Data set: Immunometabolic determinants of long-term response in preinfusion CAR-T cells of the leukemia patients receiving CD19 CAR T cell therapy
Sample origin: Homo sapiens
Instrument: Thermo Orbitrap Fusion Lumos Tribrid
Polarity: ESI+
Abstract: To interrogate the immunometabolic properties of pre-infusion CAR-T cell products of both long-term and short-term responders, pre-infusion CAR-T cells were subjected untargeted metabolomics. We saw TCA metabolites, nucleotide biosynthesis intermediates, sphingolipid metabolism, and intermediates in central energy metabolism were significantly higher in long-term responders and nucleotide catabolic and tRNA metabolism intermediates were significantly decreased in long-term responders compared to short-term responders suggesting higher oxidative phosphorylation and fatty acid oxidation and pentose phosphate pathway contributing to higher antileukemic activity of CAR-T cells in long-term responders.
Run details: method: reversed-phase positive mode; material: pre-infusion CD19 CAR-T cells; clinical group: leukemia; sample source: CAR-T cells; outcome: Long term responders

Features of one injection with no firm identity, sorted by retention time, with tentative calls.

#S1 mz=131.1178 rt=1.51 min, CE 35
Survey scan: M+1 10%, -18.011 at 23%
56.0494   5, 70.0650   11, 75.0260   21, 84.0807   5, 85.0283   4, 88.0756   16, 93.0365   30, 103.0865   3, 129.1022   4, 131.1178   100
Ion formula C6H15N2O+; adduct and structure open. May be an in-source fragment.

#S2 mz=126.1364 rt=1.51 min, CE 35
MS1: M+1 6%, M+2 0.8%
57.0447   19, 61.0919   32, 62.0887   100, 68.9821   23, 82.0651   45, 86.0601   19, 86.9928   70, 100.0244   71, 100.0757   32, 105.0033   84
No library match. No confident formula.

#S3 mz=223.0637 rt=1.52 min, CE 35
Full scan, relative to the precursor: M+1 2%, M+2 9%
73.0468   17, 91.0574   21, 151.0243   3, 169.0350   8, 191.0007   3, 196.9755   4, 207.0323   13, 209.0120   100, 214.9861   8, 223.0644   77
Likely metal adduct ion. (p = 0.55)

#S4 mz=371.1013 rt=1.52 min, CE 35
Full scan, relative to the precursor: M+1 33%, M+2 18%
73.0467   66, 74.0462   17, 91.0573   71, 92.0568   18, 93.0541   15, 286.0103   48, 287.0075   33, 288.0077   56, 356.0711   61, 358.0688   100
Likely metal adduct ion. (p = 0.50)

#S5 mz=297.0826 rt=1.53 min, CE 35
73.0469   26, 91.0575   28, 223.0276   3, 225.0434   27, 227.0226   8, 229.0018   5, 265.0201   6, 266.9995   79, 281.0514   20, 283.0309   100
Likely siloxane background ion. (p = 0.95)

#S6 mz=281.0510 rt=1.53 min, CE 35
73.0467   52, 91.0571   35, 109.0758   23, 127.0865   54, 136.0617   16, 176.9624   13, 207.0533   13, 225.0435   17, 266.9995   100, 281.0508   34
Likely siloxane background ion. (p = 0.95)

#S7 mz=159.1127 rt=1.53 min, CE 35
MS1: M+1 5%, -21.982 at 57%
55.9343   16, 70.0650   11 = C4H8N+, 72.9370   13, 88.0756   16 = C4H10NO+, 90.9476   7, 113.1073   6 = C6H13N2+, 114.9714   16, 131.1179   100 = C6H15N2O+, 135.9453   9, 159.1129   31 = precursor
Tentatively 4-(2-hydroxyethyl)piperazine-1-carbaldehyde, O=CN1CCN(CCO)CC1 or a related isomer (C7H14N2O2, [M+H]+). (p = 0.52).
Candidates for C7H14N2O2 [M+H]+, with the chance of each: 4-(2-hydroxyethyl)piperazine-1-carbaldehyde, O=CN1CCN(CCO)CC1, p=0.42; 2-(2-hydroxyethyl)piperazine-1-carbaldehyde, O=CN1CCNCC1CCO, p=0.03; none of these, p=0.55

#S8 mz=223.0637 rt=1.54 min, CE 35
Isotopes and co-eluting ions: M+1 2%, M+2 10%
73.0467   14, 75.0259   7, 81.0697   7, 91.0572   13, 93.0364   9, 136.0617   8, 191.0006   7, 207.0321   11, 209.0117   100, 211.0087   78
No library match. No confident formula. Small ions: 81.0697 C6H9+.
